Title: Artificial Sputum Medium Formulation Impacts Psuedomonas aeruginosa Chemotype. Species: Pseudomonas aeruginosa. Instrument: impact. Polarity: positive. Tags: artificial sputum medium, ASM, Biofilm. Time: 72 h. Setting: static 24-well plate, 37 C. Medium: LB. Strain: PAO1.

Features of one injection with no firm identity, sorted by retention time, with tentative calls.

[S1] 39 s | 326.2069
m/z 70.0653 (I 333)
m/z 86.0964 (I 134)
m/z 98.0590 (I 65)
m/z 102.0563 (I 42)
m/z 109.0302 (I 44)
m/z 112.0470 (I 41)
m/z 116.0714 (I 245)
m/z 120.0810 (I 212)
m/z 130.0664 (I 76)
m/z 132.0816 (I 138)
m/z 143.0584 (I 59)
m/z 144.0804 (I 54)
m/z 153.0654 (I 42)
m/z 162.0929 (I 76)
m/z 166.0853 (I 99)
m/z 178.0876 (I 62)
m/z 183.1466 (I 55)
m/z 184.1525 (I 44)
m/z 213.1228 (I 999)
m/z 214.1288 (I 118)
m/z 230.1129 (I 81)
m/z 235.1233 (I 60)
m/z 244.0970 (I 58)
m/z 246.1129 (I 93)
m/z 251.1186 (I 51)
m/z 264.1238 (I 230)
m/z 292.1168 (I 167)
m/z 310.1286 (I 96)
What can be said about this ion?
Ion C16H28N3O4+, likely [M+H]+ of C16H27N3O4; structure open. (p = 0.87).
Fragment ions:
- 230.1129 C9H16N3O4+ loss of C7H12
- 213.1228 C10H17N2O3+ loss of C6H11NO
- 166.0853 C9H12NO2+ loss of C7H16N2O2
- 153.0654 C7H9N2O2+ loss of C9H19NO2
- 144.0804 C10H10N+ loss of C6H18N2O4
- 120.0810 C8H10N+
- 98.0590 C5H8NO+
- 86.0964 C5H12N+
- 70.0653 C4H8N+
Possible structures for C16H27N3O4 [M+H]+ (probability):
- Ile-Pro-Pro, CCC(C)C(N)C(=O)N1CCCC1C(=O)N1CCCC1C(=O)O (32%)
- Leu-Pro-Pro, CC(C)CC(N)C(=O)N1CCCC1C(=O)N1CCCC1C(=O)O (31%)
- other (37%)

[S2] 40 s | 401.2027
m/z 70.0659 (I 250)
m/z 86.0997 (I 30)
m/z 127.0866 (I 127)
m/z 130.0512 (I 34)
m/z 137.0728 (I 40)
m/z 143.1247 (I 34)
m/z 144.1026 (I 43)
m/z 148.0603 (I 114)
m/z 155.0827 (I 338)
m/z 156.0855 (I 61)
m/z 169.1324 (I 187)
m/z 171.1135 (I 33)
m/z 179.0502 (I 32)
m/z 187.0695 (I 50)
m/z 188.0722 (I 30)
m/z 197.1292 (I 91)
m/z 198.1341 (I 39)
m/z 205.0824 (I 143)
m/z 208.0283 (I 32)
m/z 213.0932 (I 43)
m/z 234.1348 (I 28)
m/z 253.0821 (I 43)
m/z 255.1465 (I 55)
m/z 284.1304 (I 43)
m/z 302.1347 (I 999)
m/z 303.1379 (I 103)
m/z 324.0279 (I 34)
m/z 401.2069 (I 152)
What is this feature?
Fragments with one fitting formula: 148.0603 C5H10NO4+, 127.0866 C6H11N2O+.

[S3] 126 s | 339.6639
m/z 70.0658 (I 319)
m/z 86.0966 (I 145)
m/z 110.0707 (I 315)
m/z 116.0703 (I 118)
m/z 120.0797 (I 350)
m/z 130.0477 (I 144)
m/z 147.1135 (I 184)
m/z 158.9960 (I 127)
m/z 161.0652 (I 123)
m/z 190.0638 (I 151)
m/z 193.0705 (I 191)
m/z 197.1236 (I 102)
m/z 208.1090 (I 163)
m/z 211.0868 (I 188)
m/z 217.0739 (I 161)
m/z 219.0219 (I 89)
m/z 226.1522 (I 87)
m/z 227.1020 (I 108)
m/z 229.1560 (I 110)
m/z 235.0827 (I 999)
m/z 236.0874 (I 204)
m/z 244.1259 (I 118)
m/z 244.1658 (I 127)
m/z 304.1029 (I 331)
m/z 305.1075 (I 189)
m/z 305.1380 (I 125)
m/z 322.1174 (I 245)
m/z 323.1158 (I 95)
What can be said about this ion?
Fragments with one fitting formula: 120.0797 C8H10N+, 116.0703 C5H10NO2+, 110.0707 C5H8N3+, 86.0966 C5H12N+. Often a marker: 120.0797 (phenylalanine immonium), 110.0707 (histidine immonium); isomers are possible.

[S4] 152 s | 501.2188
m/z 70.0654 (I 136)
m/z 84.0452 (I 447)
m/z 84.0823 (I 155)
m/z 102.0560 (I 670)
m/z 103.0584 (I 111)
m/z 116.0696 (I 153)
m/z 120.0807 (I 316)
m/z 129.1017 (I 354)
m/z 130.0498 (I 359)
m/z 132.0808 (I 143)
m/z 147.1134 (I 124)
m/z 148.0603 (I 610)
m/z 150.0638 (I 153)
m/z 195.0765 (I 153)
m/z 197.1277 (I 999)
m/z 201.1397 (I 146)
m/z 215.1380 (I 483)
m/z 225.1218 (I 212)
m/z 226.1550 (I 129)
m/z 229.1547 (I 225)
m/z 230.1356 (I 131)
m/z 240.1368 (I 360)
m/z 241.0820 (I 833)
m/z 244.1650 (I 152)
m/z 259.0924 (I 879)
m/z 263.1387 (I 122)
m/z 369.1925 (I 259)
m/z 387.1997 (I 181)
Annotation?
Ion C21H33N4O10+, likely [M+H]+ of C21H32N4O10; structure open. This scan alone may not settle the call. (p = 0.75).
Fragment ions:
- 387.1997 C19H31O8+ loss of C2H2N4O2
- 369.1925 C20H25N4O3+ loss of CH8O7
- 263.1387 C14H19N2O3+
- 259.0924 C10H15N2O6+
- 244.1650 C11H22N3O3+
- 241.0820 C10H13N2O5+
- 240.1368 C16H18NO+
- 229.1547 C11H21N2O3+
- 226.1550 C11H20N3O2+
- 225.1218 C11H17N2O3+
- 215.1380 C10H19N2O3+
- 197.1277 C10H17N2O2+
- 195.0765 C9H11N2O3+
- 148.0603 C5H10NO4+
- 147.1134 C6H15N2O2+
- 132.0808 C9H10N+
- 130.0498 C5H8NO3+
- 129.1017 C6H13N2O+
- 120.0807 C8H10N+
- 116.0696 C5H10NO2+
- 70.0654 C4H8N+
Possible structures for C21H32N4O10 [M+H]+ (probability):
- CC(C)CC(NC(=O)C1CCC(=O)N1)C(=O)NC(CCC(=O)O)C(=O)NC(CCC(=O)O)C(=O)O (in silico) (9%)
- CCC(C)C(NC(=O)C1CCC(=O)N1)C(=O)NC(CCC(=O)O)C(=O)NC(CCC(=O)O)C(=O)O (in silico) (4%)
- other (87%)

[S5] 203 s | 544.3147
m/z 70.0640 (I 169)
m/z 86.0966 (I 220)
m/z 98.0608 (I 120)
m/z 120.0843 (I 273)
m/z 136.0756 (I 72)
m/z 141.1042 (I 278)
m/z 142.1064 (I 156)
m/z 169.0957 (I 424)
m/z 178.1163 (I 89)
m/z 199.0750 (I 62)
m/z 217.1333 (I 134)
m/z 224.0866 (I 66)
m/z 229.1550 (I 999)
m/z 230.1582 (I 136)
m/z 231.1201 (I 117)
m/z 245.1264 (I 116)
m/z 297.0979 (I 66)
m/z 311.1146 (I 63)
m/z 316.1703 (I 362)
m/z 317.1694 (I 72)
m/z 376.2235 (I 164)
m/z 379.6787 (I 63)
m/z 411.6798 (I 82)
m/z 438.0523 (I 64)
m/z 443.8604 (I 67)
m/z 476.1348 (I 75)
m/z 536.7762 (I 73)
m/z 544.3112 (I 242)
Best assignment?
Fragments with one fitting formula: 136.0756 C8H10NO+, 86.0966 C5H12N+. Often a marker: 86.0966 (leucine or isoleucine immonium); isomers are possible.

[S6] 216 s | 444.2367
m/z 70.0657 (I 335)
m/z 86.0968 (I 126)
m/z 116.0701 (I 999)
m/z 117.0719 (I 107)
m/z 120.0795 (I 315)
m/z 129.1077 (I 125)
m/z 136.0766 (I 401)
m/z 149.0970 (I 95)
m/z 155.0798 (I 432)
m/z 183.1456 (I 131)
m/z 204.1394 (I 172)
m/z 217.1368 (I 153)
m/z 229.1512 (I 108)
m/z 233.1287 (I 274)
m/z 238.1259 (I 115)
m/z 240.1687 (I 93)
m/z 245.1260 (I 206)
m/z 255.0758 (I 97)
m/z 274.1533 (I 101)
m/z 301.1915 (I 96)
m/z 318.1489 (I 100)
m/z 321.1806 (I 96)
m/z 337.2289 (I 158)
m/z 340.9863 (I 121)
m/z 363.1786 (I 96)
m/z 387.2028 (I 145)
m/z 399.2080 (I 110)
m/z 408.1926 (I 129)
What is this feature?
Best ion formula, uncertain: C25H34NO6+.

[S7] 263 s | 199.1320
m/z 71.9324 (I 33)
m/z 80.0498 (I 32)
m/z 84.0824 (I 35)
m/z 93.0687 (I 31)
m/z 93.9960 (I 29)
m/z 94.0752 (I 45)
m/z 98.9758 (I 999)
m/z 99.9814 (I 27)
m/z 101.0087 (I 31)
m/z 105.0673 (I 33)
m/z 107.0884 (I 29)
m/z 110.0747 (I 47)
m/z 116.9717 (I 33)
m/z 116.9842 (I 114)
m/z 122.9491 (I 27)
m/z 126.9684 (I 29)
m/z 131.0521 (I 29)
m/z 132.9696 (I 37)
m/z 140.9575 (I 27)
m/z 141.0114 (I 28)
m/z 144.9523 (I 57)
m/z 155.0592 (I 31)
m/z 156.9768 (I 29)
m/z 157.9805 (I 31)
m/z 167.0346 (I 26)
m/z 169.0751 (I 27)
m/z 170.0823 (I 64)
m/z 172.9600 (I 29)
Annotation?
Best ion formula, uncertain: C11H19O3+. The call may need more than this one scan. Much of the strong signal is not assigned to this ion.

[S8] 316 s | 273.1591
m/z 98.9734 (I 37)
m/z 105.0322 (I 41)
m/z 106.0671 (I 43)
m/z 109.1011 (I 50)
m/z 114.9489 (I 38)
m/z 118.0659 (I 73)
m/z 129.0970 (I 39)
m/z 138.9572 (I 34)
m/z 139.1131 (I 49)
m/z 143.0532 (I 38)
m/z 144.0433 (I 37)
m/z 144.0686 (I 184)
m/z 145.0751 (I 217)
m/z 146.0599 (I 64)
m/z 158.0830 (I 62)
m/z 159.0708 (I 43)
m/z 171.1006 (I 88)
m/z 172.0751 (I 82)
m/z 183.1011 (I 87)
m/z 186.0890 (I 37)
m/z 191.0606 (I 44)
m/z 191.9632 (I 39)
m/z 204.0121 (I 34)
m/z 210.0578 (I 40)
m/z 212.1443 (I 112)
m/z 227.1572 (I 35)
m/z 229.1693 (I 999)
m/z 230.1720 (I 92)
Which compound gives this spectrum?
Ion C16H21N2O2+, likely [M+H]+ of C16H20N2O2; structure open. (p = 0.78).
Fragment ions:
- 229.1693 C15H21N2+ loss of CO2
- 172.0751 C11H10NO+ loss of C5H11NO
- 146.0599 C9H8NO+ loss of C7H13NO
- 145.0751 C9H9N2+ loss of C7H12O2
- 144.0686 C9H8N2+•
- 109.1011 C8H13+ loss of C8H8N2O2
- 105.0322 C7H5O+ loss of C9H16N2O

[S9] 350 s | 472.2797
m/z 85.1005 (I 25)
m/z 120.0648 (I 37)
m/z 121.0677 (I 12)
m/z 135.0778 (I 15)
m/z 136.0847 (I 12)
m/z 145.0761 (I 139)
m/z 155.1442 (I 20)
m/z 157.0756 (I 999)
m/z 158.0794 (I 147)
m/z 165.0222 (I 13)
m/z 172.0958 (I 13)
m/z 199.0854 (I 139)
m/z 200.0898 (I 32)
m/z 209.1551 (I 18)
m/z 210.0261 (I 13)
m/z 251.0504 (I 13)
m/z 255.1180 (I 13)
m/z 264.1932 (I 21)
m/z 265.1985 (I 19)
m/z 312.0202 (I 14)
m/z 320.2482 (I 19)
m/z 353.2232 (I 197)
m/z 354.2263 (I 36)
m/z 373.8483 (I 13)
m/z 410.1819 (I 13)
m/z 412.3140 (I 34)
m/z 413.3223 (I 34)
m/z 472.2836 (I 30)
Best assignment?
Fragments with one fitting formula: 157.0756 C10H9N2+, 145.0761 C9H9N2+.

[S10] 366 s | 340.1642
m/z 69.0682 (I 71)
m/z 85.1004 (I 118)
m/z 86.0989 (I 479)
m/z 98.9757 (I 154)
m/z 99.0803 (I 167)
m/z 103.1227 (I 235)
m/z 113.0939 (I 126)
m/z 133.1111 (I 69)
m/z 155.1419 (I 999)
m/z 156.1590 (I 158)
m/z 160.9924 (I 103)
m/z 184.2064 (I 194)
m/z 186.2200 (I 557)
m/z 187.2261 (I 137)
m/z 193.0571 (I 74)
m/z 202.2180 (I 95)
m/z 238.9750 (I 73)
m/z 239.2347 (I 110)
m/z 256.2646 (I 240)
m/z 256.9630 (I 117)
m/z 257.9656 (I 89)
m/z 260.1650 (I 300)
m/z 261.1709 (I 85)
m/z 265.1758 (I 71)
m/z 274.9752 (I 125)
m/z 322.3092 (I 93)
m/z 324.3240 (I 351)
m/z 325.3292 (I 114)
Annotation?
Fragments with one fitting formula: 103.1227 C5H15N2+, 99.0803 C6H11O+, 85.1004 C6H13+.

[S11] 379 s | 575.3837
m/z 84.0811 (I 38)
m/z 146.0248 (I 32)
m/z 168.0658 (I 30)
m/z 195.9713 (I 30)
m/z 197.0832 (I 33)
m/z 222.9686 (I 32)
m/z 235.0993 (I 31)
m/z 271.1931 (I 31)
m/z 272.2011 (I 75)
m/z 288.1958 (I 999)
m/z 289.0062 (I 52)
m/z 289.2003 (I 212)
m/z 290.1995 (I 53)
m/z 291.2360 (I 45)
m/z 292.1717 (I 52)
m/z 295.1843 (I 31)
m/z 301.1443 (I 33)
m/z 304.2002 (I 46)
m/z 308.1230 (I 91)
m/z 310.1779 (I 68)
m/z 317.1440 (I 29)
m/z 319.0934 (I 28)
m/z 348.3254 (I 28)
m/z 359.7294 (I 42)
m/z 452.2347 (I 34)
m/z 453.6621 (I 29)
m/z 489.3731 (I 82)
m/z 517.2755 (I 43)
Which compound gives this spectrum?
Ion C36H51N2O4+, likely [2M+H]+ of C18H25NO2; structure open. Another ion of the same compound would help confirm this. (p = 0.72).
Fragment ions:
- 489.3731 C34H49O2+ loss of C2H2N2O2
- 310.1779 C20H24NO2+
- 288.1958 C18H26NO2+
- 272.2011 C18H26NO+

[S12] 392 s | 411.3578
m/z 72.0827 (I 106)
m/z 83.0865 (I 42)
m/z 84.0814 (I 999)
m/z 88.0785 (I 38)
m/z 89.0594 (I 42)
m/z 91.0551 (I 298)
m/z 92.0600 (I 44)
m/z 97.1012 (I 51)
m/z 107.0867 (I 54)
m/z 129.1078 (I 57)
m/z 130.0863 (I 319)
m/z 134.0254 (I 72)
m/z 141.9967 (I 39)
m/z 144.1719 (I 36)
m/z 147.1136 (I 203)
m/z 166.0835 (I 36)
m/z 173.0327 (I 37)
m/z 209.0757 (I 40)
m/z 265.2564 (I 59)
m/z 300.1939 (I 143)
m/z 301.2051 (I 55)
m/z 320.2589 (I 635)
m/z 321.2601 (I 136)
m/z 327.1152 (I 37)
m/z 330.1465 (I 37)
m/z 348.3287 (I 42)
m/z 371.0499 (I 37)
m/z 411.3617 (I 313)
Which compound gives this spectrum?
Ion C24H47N2O3+, likely [M+H]+ of C24H46N2O3; structure open.

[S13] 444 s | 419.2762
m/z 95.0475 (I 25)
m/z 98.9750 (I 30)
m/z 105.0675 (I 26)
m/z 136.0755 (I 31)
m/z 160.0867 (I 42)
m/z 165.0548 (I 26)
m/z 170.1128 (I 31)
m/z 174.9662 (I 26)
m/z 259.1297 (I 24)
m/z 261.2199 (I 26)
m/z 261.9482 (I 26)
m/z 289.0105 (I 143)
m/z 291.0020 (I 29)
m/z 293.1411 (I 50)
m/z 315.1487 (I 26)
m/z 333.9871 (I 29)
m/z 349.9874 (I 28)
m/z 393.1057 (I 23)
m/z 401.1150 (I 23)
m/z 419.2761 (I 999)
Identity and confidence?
Fragments with one fitting formula: 160.0867 C9H10N3+, 136.0755 C8H10NO+. Often a marker: 136.0755 (tyrosine immonium); isomers are possible.

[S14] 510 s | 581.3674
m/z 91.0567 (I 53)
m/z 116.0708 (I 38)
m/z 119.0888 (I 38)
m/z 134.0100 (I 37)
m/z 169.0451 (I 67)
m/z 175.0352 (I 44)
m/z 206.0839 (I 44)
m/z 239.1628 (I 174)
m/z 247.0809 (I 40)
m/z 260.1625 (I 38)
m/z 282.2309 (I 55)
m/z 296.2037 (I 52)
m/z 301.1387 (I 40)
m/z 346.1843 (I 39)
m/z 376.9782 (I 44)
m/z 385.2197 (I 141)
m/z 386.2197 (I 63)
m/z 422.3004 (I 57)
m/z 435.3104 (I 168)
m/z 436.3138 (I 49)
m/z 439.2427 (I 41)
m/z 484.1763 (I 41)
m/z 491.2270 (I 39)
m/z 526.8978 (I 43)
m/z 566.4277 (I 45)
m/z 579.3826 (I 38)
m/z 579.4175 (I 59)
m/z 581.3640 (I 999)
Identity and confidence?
Neutral losses: C6H10O4 to 435.3104. Fragments with one fitting formula: 116.0708 C5H10NO2+.
